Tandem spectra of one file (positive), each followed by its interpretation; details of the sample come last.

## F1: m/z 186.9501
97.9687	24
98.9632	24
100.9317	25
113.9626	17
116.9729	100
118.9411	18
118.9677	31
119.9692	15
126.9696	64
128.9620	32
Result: Likely inorganic or metal-containing ion. (p = 0.80). Retention time: 13.0 min.

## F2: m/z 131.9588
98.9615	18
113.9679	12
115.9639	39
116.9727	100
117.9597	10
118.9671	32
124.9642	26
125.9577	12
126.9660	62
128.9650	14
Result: Likely inorganic or metal-containing ion. (p = 0.80). Retention time: 13.1 min.

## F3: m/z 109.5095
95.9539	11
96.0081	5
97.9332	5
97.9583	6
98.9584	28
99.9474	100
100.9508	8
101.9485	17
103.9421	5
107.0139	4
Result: Likely inorganic or metal-containing ion. (p = 0.80). Retention time: 13.1 min.

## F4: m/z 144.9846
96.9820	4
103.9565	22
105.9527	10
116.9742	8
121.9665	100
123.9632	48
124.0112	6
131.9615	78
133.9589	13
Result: Likely inorganic or metal-containing ion. (p = 0.80). Retention time: 13.2 min.

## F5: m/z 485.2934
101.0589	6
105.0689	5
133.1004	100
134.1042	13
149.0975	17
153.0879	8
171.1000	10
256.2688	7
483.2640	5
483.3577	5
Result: [M+H]+ of C29H40O6, probably CCCc1ccc(C2OC(C(O)CO)C3OC(c4ccc(CCC)cc4)OC(CCC)C3O2)cc1. (p = 0.85). Retention time: 13.2 min.
Candidates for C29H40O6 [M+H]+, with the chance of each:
- CCCc1ccc(C2OC(C(O)CO)C3OC(c4ccc(CCC)cc4)OC(CCC)C3O2)cc1: 0.85
- not listed: 0.15
Peak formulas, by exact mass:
- 101.0589: C5H9O2+
- 105.0689: C8H9+
- 133.1004: C10H13+
- 149.0975: C10H13O+
- 171.1000: C9H15O3+

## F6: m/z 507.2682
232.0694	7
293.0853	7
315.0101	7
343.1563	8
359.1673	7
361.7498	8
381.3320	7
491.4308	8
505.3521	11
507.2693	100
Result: Ion formula probably C29H40NaO6+. This ion alone may not settle the call. Retention time: 13.2 min.

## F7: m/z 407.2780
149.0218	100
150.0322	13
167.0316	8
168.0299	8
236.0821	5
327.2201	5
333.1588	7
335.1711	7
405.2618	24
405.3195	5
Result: Ion formula probably C24H39O5+. (p = 0.59). Retention time: 13.2 min.
Peak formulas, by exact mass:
- 149.0218: C8H5O3+
- 327.2201: C18H31O5+ (loss of C6H8)

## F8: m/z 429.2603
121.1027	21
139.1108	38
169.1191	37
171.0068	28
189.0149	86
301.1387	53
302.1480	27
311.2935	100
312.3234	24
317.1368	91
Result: Ion formula probably C24H38NaO5+. (p = 0.59). Retention time: 13.3 min.
Peak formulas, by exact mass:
- 121.1027: C9H13+
- 169.1191: C8H18NaO2+
- 189.0149: C8H6NaO4+
- 301.1387: C16H22NaO4+ (loss of C8H16O)
- 317.1368: C16H22NaO5+ (loss of C8H16)

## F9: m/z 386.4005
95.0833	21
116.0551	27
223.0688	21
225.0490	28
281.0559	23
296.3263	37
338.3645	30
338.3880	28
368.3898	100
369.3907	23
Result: Ion formula probably C24H52NO2+. Retention time: 13.3 min.

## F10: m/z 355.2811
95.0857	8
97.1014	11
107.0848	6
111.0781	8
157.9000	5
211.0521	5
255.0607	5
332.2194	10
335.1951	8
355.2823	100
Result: Ion formula probably C21H39O4+. This scan alone may not settle the call. Retention time: 13.3 min.

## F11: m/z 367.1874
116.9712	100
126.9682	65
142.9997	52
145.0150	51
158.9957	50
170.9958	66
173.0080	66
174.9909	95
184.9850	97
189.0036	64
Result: Likely metal adduct ion. (p = 0.67). Retention time: 13.4 min.

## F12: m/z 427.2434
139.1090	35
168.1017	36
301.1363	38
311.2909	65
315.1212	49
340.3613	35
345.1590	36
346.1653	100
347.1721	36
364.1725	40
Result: Composition C24H36NaO5+; not identified further. This scan alone may not settle the call. Much of the strong signal is not assigned to this ion. Retention time: 13.4 min.

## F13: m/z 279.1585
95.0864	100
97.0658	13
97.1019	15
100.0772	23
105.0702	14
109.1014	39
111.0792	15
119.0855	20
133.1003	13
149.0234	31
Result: Ion formula probably C16H23O4+. (p = 0.81). Retention time: 13.5 min.
Peak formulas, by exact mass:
- 95.0864: C7H11+ (loss of C9H12O4)
- 97.0658: C6H9O+ (loss of C10H14O3)
- 97.1019: C7H13+ (loss of C9H10O4)
- 105.0702: C8H9+ (loss of C8H14O4)
- 109.1014: C8H13+ (loss of C8H10O4)
- 111.0792: C7H11O+ (loss of C9H12O3)
- 119.0855: C9H11+ (loss of C7H12O4)
- 133.1003: C10H13+ (loss of C6H10O4)
- 149.0234: C8H5O3+ (loss of C8H18O)

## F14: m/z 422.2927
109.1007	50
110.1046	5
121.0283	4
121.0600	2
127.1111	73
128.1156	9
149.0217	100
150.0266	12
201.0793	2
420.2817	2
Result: Ion formula probably C24H40NO5+. (p = 0.86). Retention time: 13.5 min.
Peak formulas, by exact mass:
- 109.1007: C8H13+
- 127.1111: C8H15O+
- 149.0217: C8H5O3+

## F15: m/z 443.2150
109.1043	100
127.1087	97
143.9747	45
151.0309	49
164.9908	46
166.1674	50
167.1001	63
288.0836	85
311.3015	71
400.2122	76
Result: Ion formula probably C24H36KO5+. This ion alone may not settle the call. Much of the strong signal is not assigned to this ion. Retention time: 13.6 min.

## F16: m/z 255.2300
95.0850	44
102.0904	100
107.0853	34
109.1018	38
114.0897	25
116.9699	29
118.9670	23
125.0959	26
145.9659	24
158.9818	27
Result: Ion formula probably C16H31O2+. This scan alone may not settle the call. Much of the strong signal is not assigned to this ion. Retention time: 13.6 min.

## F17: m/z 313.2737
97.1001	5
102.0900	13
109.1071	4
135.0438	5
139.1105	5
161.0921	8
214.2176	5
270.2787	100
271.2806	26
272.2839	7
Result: Ion formula probably C19H37O3+. This ion alone may not settle the call. Much of the strong signal is not assigned to this ion. Retention time: 13.8 min.

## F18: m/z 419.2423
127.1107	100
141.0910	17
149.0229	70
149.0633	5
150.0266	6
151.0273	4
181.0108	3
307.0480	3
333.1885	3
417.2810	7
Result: Ion formula probably C24H35O6+. (p = 0.54). Retention time: 13.8 min.
Candidates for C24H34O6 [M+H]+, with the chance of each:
- C=CCOC(C)CC(C)OC(=O)c1ccccc1C(=O)OC(C)CC(C)OCC=C: 0.20
- C=CCOC(C)CC(C)OC(=O)c1cccc(C(=O)OC(C)CC(C)OCC=C)c1: 0.04
- not listed: 0.76
Peak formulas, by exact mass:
- 127.1107: C8H15O+
- 141.0910: C8H13O2+
- 149.0229: C8H5O3+

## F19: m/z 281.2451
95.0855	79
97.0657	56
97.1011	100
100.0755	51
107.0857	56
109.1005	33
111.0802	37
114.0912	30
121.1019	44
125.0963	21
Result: Ion formula probably C18H33O2+. Likely class: Fatty Acyls. (p = 0.85). Retention time: 13.9 min.
Peak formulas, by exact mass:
- 95.0855: C7H11+ (loss of C11H22O2)
- 97.0657: C6H9O+ (loss of C12H24O)
- 97.1011: C7H13+ (loss of C11H20O2)
- 107.0857: C8H11+ (loss of C10H22O2)
- 109.1005: C8H13+ (loss of C10H20O2)
- 111.0802: C7H11O+ (loss of C11H22O)
- 121.1019: C9H13+ (loss of C9H20O2)
- 125.0963: C8H13O+ (loss of C10H20O)

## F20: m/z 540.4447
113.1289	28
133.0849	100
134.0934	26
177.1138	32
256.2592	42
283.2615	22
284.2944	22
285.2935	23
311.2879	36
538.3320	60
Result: Ion formula probably C28H62NO8+. Retention time: 13.9 min.

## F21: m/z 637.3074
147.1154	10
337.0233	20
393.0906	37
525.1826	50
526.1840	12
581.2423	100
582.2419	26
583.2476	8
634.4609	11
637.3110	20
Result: Ion formula probably C33H51O8P2+. (p = 0.58). Retention time: 13.9 min.
Candidates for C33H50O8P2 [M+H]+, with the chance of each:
- CC(C)(C)c1ccc(OP2(=O)OCC3(CO2)COP(=O)(Oc2ccc(C(C)(C)C)cc2C(C)(C)C)OC3)c(C(C)(C)C)c1: 0.47
- not listed: 0.53
Peak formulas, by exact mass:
- 147.1154: C11H15+
- 393.0906: C15H23O8P2+
- 525.1826: C25H35O8P2+ (loss of C8H16)
- 581.2423: C29H43O8P2+ (loss of C4H8)
- 637.3110: precursor

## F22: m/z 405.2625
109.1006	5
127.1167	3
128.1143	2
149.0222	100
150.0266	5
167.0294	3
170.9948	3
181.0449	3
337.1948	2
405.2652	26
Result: Ion formula probably C24H37O5+. (p = 0.54). Retention time: 14.0 min.
Peak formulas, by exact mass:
- 109.1006: C8H13+
- 149.0222: C8H5O3+
- 405.2652: precursor

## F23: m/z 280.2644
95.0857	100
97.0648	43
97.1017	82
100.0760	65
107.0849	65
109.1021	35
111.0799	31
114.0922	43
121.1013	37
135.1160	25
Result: Ion formula probably C18H34NO+. (p = 0.85). Retention time: 14.0 min.
Peak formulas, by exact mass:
- 95.0857: C7H11+ (loss of C11H23NO)
- 97.0648: C6H9O+ (loss of C12H25N)
- 97.1017: C7H13+ (loss of C11H21NO)
- 100.0760: C5H10NO+ (loss of C13H24)
- 107.0849: C8H11+ (loss of C10H23NO)
- 109.1021: C8H13+ (loss of C10H21NO)
- 111.0799: C7H11O+ (loss of C11H23N)
- 114.0922: C6H12NO+ (loss of C12H22)
- 121.1013: C9H13+ (loss of C9H21NO)
- 135.1160: C10H15+ (loss of C8H19NO)

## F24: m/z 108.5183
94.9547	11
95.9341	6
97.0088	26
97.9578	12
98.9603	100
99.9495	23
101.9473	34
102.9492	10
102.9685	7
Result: Likely inorganic or metal-containing ion. (p = 0.80). Retention time: 14.1 min.

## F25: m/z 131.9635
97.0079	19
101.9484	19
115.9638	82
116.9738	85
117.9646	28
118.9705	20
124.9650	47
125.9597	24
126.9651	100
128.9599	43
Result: Likely inorganic or metal-containing ion. (p = 0.80). Retention time: 14.1 min.

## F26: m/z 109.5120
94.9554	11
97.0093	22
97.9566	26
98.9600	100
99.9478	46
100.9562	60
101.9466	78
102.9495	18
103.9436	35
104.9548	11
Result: Likely inorganic or metal-containing ion. (p = 0.80). Retention time: 14.1 min.

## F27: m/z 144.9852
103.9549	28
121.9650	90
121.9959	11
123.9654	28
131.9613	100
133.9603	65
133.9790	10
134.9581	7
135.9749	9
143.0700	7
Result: Likely inorganic or metal-containing ion. (p = 0.80). Retention time: 14.2 min.

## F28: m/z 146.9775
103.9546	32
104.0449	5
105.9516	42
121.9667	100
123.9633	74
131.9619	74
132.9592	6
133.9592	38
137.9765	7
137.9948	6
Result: Likely inorganic or metal-containing ion. (p = 0.80). Retention time: 14.2 min.

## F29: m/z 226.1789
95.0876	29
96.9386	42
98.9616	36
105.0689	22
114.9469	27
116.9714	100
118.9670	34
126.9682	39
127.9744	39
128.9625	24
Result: Ion formula probably C13H24NO2+. This scan alone may not settle the call. Much of the strong signal is not assigned to this ion. Retention time: 14.3 min.

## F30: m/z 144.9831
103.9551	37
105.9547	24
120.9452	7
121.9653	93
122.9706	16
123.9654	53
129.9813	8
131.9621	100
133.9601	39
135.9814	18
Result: Likely inorganic or metal-containing ion. (p = 0.80). Retention time: 14.5 min.

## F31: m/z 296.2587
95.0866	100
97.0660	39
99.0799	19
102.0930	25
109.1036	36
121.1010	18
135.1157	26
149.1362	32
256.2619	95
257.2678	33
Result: Ion formula probably C18H34NO2+. (p = 0.78). Retention time: 14.5 min.
Peak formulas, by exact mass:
- 95.0866: C7H11+
- 97.0660: C6H9O+ (loss of C12H25NO)
- 99.0799: C6H11O+ (loss of C12H23NO)
- 102.0930: C5H12NO+ (loss of C13H22O)
- 121.1010: C9H13+ (loss of C9H21NO2)
- 135.1157: C10H15+ (loss of C8H19NO2)

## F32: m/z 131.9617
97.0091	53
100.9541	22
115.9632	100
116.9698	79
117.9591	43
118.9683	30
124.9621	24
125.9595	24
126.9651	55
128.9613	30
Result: Likely inorganic or metal-containing ion. (p = 0.80). Retention time: 14.6 min.

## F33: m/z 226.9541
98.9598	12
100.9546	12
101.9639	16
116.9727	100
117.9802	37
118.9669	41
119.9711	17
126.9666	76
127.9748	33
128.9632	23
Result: Likely inorganic or metal-containing ion. (p = 0.80). Retention time: 14.7 min.

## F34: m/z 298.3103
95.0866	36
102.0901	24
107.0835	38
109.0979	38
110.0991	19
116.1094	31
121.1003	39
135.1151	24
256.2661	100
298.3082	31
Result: Ion formula probably C19H40NO+. Much of the strong signal is not assigned to this ion. Retention time: 14.7 min.

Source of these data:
Species: Penicillium solitum
Acquired on: compact
Preparation in this study: Cultures grown on Cheese Curd Agar, extracted with acetonitrile, analysed by LC-MS/MS on a Bruker compact instrument.
Sample: extract: acetonitrile; method: LC-MS/MS, Bruker compact; genotype: wild type; medium: Cheese Curd Agar
Data set: 20200304 WT laeA P.solitum extracts
Repository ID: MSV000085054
